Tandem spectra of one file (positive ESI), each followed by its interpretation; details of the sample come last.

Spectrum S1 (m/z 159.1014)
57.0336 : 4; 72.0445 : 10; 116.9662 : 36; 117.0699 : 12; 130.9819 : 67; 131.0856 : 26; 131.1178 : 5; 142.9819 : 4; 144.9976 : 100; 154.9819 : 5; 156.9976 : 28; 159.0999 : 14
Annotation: Tentative composition C8H15O3+. This ion alone may not settle the call. It comes off at 3.4 min.

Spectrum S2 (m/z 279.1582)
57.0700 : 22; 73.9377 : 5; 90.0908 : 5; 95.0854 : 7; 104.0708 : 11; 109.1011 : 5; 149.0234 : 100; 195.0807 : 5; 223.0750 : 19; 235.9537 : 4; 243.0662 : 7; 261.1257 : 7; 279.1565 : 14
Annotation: Tentatively Diisobutyl phthalate, CC(C)COC(=O)c1ccccc1C(=O)OCC(C)C or a related isomer (C16H22O4, [M+H]+). Class: Benzene and substituted derivatives. It comes off at 2.8 min.
Structure candidates for C16H22O4 [M+H]+, most likely first: Dibutyl phthalate, CCCCOC(=O)c1ccccc1C(=O)OCCCC, p=0.30; Diisobutyl phthalate, CC(C)COC(=O)c1ccccc1C(=O)OCC(C)C, p=0.20; MEHP, CCCCC(CC)COC(=O)c1ccccc1C(=O)O, p=0.04; 2-Methyl butyl propyl phthalate, CCCOC(=O)c1ccccc1C(=O)OCC(C)CC, p=0.04; Octyl hydrogen phthalate, CCCCCCCCOC(=O)c1ccccc1C(=O)O, p=0.04; something else, p=0.38
Fragment ions: 279.1565: C16H23O4+ precursor; 195.0807: C14H11O+; 149.0234: C8H5O3+; 109.1011: C8H13+; 95.0854: C7H11+; 57.0700: C4H9+

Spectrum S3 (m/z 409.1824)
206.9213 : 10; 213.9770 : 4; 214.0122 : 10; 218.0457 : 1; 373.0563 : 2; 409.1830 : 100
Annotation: Tentative composition C16H34KO9+. This ion alone may not settle the call. It comes off at 11.6 min.

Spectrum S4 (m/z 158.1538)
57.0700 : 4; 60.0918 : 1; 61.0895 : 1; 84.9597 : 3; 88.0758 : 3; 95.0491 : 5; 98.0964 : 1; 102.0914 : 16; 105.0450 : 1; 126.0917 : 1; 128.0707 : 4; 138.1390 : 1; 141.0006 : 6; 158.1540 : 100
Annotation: Tentative composition C9H20NO+. This spectrum alone may not be enough to confirm it. It comes off at 11.8 min.
Fragment ions: 158.1540: C9H20NO+ precursor; 102.0914: C5H12NO+; 98.0964: C6H12N+; 88.0758: C4H10NO+; 57.0700: C4H9+

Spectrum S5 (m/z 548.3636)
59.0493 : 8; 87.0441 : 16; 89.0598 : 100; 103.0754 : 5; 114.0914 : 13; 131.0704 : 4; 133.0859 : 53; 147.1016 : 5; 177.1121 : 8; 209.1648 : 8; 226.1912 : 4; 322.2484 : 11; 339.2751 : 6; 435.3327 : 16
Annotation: Likely formula C24H50O12 ([M+NH4]+, ion C24H54NO12+). Class: Organooxygen compounds. It comes off at 13.8 min.
Structure candidates for C24H50O12 [M+NH4]+, most likely first: CCOCCOCCOCCOCCOCCOCCOCCOCCOCCOCCOCCO (in silico), p=0.13; something else, p=0.87
Fragment ions: 435.3327: C23H47O7+; 177.1121: C8H17O4+; 147.1016: C7H15O3+; 133.0859: C6H13O3+; 131.0704: C6H11O3+; 103.0754: C5H11O2+; 89.0598: C4H9O2+; 87.0441: C4H7O2+; 59.0493: C3H7O+

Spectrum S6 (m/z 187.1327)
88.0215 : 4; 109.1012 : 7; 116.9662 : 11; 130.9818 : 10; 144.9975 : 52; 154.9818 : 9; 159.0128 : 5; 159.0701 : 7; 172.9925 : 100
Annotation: Tentative composition C10H19O3+. This ion alone may not settle the call. Some main peaks are unassigned, so the spectrum may be mixed. It comes off at 6.2 min.

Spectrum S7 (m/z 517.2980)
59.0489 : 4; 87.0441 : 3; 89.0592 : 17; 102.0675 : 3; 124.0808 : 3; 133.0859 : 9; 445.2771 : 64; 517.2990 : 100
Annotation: Likely formula C24H46O10 ([M+Na]+, ion C24H46NaO10+). It comes off at 17.2 min.
Fragment ions: 517.2990: C24H46NaO10+ precursor; 445.2771: C21H42NaO8+; 133.0859: C6H13O3+; 89.0592: C4H9O2+; 87.0441: C4H7O2+; 59.0489: C3H7O+

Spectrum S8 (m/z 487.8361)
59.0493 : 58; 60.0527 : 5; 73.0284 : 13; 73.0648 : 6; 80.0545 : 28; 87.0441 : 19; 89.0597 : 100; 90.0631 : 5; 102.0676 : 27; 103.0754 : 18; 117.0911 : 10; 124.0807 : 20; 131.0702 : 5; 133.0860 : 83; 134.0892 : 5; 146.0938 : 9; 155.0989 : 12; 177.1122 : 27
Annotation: By mass alone: 133.0860 C6H13O3+, 117.0911 C6H13O2+, 103.0754 C5H11O2+, 89.0597 C4H9O2+, 87.0441 C4H7O2+, 73.0284 C3H5O2+, 59.0493 C3H7O+. It comes off at 17.0 min.

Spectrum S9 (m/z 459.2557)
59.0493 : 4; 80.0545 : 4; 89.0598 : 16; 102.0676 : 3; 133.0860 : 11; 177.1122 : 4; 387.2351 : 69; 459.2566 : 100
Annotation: By mass alone: 133.0860 C6H13O3+, 89.0598 C4H9O2+, 59.0493 C3H7O+. Ranked ion formulas (unconfirmed): C21H40NaO9+ (79% of fragment height). It comes off at 16.5 min.

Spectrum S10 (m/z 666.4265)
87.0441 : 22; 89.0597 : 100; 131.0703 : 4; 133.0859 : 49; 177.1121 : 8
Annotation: Likely formula C29H60O15 ([M+NH4]+, ion C29H64NO15+). Class: Organooxygen compounds. It comes off at 13.8 min.
Structure candidates for C29H60O15 [M+NH4]+, most likely first: COCCOCCOCCOCCOCCOCCOCCOCCOCCOCCOCCOCCOCCOCCO, p=0.16; OCCOCCOCCOCCOCCOCCOCCCOCCOCCOCCOCCOCCOCCOCCO (in silico), p=0.06; something else, p=0.78
Fragment ions: 177.1121: C8H17O4+; 133.0859: C6H13O3+; 131.0703: C6H11O3+; 89.0597: C4H9O2+; 87.0441: C4H7O2+

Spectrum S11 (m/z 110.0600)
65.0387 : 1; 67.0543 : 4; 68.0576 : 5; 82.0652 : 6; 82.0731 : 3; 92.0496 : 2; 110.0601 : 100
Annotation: Likely formula C6H7NO ([M+H]+, ion C6H8NO+). It comes off at 12.8 min.
Fragment ions: 110.0601: C6H8NO+ precursor; 92.0496: C6H6N+; 82.0652: C5H8N+; 67.0543: C5H7+; 65.0387: C5H5+

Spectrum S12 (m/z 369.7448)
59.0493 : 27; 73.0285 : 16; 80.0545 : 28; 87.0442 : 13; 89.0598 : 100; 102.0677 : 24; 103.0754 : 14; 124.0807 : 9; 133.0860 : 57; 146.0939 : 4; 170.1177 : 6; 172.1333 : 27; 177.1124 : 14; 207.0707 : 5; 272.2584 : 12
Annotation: By mass alone: 133.0860 C6H13O3+, 103.0754 C5H11O2+, 89.0598 C4H9O2+, 87.0442 C4H7O2+, 73.0285 C3H5O2+, 59.0493 C3H7O+. It comes off at 15.0 min.

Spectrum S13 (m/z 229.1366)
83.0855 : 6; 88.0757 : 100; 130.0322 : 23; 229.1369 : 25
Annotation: [M+H]+ of C11H20N2OS, probably N-cyclohexylmorpholine-4-carbothioamide, S=C(NC1CCCCC1)N1CCOCC1. Class: Oxazinanes. It comes off at 15.9 min.
Structure candidates for C11H20N2OS [M+H]+, most likely first: N-cyclohexylmorpholine-4-carbothioamide, S=C(NC1CCCCC1)N1CCOCC1, p=0.74; something else, p=0.26
Fragment ions: 229.1369: C11H21N2OS+ precursor; 130.0322: C5H8NOS+ (*C(=S)N1CCOCC1); 88.0757: C4H10NO+ (*N1CCOCC1); 83.0855: C6H11+ (*C1CCCCC1)

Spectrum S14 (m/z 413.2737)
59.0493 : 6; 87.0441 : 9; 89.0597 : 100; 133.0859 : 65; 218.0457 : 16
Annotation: Likely formula C19H40O9 ([M+H]+, ion C19H41O9+). Class: Organooxygen compounds. It comes off at 14.2 min.
Fragment ions: 133.0859: C6H13O3+; 89.0597: C4H9O2+; 87.0441: C4H7O2+; 59.0493: C3H7O+

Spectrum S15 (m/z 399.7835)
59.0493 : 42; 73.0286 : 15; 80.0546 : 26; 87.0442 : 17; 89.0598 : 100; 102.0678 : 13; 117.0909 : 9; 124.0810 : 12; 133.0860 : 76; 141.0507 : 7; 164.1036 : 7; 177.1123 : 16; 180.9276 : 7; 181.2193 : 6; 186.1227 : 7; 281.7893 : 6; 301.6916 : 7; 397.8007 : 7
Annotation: By mass alone: 133.0860 C6H13O3+, 89.0598 C4H9O2+, 87.0442 C4H7O2+, 73.0286 C3H5O2+, 59.0493 C3H7O+. It comes off at 16.9 min.

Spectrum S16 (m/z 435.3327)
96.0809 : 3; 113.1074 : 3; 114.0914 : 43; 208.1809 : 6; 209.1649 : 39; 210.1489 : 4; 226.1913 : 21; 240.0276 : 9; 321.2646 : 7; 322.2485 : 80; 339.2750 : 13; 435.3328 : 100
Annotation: Tentative composition C24H43N4O3+. It comes off at 13.0 min.
Fragment ions: 435.3328: C24H43N4O3+ precursor; 339.2750: C18H35N4O2+; 322.2485: C18H32N3O2+; 321.2646: C18H33N4O+; 226.1913: C12H24N3O+; 210.1489: C12H20NO2+; 209.1649: C12H21N2O+; 208.1809: C12H22N3+; 114.0914: C6H12NO+; 113.1074: C6H13N2+; 96.0809: C6H10N+

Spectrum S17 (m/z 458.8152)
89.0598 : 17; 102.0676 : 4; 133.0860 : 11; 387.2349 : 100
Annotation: By mass alone: 133.0860 C6H13O3+, 89.0598 C4H9O2+. It comes off at 16.6 min.

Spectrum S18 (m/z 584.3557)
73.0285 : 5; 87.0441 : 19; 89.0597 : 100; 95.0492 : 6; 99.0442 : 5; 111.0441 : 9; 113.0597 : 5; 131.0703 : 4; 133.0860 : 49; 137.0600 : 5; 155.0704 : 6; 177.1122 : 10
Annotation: By mass alone: 155.0704 C8H11O3+, 111.0441 C6H7O2+, 95.0492 C6H7O+, 89.0597 C4H9O2+, 87.0441 C4H7O2+, 73.0285 C3H5O2+. Ranked ion formulas (unconfirmed): C27H55NO10P+ (100% of fragment height); C34H50NO7+ (100% of fragment height); C32H51NNaO7+ (100% of fragment height). It comes off at 13.9 min.

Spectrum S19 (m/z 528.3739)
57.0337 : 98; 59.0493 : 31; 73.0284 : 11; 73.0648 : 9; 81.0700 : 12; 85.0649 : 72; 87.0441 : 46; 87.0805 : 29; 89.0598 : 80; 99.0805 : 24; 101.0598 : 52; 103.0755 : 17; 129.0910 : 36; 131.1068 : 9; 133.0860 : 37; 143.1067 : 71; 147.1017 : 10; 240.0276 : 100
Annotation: Likely formula C25H50O10 ([M+NH4]+, ion C25H54NO10+). Class: Organooxygen compounds. It comes off at 16.9 min.
Structure candidates for C25H50O10 [M+NH4]+, most likely first: C=CCOCCOCCOCCOCCOCCOCCOCCOCCOCCOCCCC, p=0.21; something else, p=0.79
Fragment ions: 147.1017: C7H15O3+; 143.1067: C8H15O2+; 133.0860: C6H13O3+; 131.1068: C7H15O2+; 129.0910: C7H13O2+; 103.0755: C5H11O2+; 101.0598: C5H9O2+; 99.0805: C6H11O+; 89.0598: C4H9O2+; 87.0805: C5H11O+; 87.0441: C4H7O2+; 85.0649: C5H9O+; 81.0700: C6H9+; 73.0648: C4H9O+; 73.0284: C3H5O2+; 59.0493: C3H7O+; 57.0337: C3H5O+

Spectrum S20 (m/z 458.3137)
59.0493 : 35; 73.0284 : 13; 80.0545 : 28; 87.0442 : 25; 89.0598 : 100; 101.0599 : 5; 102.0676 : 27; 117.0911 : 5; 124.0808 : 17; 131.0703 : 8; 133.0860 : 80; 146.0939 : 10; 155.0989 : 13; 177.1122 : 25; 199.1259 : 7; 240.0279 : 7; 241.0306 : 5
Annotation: By mass alone: 133.0860 C6H13O3+, 117.0911 C6H13O2+, 89.0598 C4H9O2+, 87.0442 C4H7O2+, 73.0284 C3H5O2+, 59.0493 C3H7O+. It comes off at 16.6 min.

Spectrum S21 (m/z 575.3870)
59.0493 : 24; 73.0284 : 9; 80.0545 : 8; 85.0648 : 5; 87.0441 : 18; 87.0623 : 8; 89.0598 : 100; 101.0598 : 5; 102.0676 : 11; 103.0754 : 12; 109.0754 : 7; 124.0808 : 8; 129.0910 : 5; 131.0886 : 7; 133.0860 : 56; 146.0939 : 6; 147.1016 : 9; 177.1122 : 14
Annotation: By mass alone: 133.0860 C6H13O3+, 129.0910 C7H13O2+, 109.0754 C6H9N2+, 103.0754 C5H11O2+, 89.0598 C4H9O2+, 87.0441 C4H7O2+, 85.0648 C5H9O+, 73.0284 C3H5O2+, 59.0493 C3H7O+. It comes off at 16.6 min.

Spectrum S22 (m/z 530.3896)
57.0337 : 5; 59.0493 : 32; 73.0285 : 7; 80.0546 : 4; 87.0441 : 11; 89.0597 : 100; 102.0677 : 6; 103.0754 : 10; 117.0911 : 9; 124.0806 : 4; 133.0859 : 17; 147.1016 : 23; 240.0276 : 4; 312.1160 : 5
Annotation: Tentative composition C25H56NO10+. It comes off at 17.1 min.
Structure candidates for C25H52O10 [M+NH4]+, most likely first: CCCCCCOCCOCCOCCOCCOCCOCCOCCOCCOCCOC, p=0.44; something else, p=0.56
Fragment ions: 147.1016: C7H15O3+; 133.0859: C6H13O3+; 117.0911: C6H13O2+; 103.0754: C5H11O2+; 89.0597: C4H9O2+; 87.0441: C4H7O2+; 73.0285: C3H5O2+; 59.0493: C3H7O+; 57.0337: C3H5O+

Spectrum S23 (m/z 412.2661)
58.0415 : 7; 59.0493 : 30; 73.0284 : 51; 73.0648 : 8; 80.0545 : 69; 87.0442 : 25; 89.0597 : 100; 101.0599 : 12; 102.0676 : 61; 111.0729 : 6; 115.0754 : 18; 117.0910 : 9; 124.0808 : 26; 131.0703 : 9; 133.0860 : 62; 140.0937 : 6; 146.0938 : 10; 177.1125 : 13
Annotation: By mass alone: 131.0703 C6H11O3+, 117.0910 C6H13O2+, 101.0599 C5H9O2+, 89.0597 C4H9O2+, 87.0442 C4H7O2+, 73.0284 C3H5O2+, 59.0493 C3H7O+. It comes off at 15.9 min.

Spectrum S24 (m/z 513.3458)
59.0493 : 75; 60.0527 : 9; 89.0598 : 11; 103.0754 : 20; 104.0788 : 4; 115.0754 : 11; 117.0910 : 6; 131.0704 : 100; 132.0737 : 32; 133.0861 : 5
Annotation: By mass alone: 131.0704 C6H11O3+, 115.0754 C6H11O2+, 103.0754 C5H11O2+, 89.0598 C4H9O2+, 59.0493 C3H7O+. It comes off at 17.2 min.

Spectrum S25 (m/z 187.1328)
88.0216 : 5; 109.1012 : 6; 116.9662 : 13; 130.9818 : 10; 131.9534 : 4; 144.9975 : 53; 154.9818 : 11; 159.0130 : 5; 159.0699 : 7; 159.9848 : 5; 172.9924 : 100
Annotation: Tentative composition C10H19O3+. This ion alone may not settle the call. Some main peaks are unassigned, so the spectrum may be mixed. It comes off at 0.6 min.

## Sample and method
Mass spectrometer: Q Exactive HF
Sample: setting: river, Luxembourg monitoring; method: LC-HRMS Q Exactive HF, positive mode; material: river surface water; extract: solid-phase extraction (HLB disk), acetonitrile/water 10:90
Data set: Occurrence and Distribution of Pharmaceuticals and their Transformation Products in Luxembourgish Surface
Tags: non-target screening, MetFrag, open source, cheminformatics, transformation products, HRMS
